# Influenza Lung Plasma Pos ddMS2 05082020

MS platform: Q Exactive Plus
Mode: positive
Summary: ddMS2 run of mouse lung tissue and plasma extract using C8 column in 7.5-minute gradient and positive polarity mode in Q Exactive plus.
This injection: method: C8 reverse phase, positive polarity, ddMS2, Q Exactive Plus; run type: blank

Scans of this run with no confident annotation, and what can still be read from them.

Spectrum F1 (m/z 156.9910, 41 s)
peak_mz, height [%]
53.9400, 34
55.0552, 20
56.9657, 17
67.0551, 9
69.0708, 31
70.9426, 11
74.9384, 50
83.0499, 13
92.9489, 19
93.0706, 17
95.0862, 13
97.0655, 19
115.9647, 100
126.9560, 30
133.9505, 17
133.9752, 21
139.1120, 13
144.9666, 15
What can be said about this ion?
Likely inorganic or metal-containing ion.

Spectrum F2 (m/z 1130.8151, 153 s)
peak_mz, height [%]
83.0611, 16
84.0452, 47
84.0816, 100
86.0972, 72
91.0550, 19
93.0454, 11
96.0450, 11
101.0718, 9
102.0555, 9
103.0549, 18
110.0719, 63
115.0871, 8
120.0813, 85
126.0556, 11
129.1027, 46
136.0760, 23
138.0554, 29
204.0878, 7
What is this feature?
By mass alone: 126.0556 C6H8NO2+, 120.0813 C8H10N+, 115.0871 C5H11N2O+, 110.0719 C5H8N3+, 103.0549 C8H7+, 102.0555 C4H8NO2+, 101.0718 C4H9N2O+, 96.0450 C5H6NO+, 93.0454 C5H5N2+, 91.0550 C7H7+, 86.0972 C5H12N+, 84.0816 C5H10N+, 84.0452 C4H6NO+, 83.0611 C4H7N2+. Often a marker: 120.0813 (phenylalanine immonium), 110.0719 (histidine immonium), 91.0550 (benzyl or tropylium); isomers are possible. No formula scored well. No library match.

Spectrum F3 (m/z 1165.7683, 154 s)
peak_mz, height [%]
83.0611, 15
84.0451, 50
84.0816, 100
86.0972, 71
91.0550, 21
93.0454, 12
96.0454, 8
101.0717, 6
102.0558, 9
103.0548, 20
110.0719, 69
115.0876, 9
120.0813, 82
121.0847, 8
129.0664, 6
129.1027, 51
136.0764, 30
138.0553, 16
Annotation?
By mass alone: 136.0764 C8H10NO+, 129.0664 C5H9N2O2+, 120.0813 C8H10N+, 115.0876 C5H11N2O+, 110.0719 C5H8N3+, 103.0548 C8H7+, 102.0558 C4H8NO2+, 101.0717 C4H9N2O+, 96.0454 C5H6NO+, 93.0454 C5H5N2+, 91.0550 C7H7+, 86.0972 C5H12N+, 84.0816 C5H10N+, 84.0451 C4H6NO+, 83.0611 C4H7N2+. Often a marker: 136.0764 (tyrosine immonium), 120.0813 (phenylalanine immonium), 110.0719 (histidine immonium); isomers are possible. No formula scored well. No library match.

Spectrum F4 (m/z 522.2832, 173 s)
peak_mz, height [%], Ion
55.0551, 16, C4H7+
67.0551, 15, C5H7+
69.0707, 22, C5H9+
81.0706, 20, C6H9+
83.0863, 14, C6H11+
86.0971, 12, C5H12N+
88.0400, 55, C3H6NO2+
95.0863, 16, C7H11+
98.9848, 30, H4O4P+
104.1077, 17, C5H14NO+
106.0505, 25, C3H8NO3+
120.9666, 13, 
155.0108, 20, C3H8O5P+
164.0088, 11, 
184.0740, 24, C5H15NO4P+
265.2529, 13, 
339.2899, 100, C21H39O3+
481.2341, 17, 
Which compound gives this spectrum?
Likely the lipid LPS 18:2 (C24H44NO9P, [M+H]+).

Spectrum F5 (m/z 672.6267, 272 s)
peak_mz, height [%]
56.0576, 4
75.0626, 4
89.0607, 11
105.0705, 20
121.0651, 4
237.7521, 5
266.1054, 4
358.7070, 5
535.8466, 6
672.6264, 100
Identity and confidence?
By mass alone: 105.0705 C8H9+, 89.0607 C4H9O2+. Often a marker: 89.0607 (polyethylene glycol unit); isomers are possible. Formula candidates: C44H82NO3+, score 0.30. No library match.
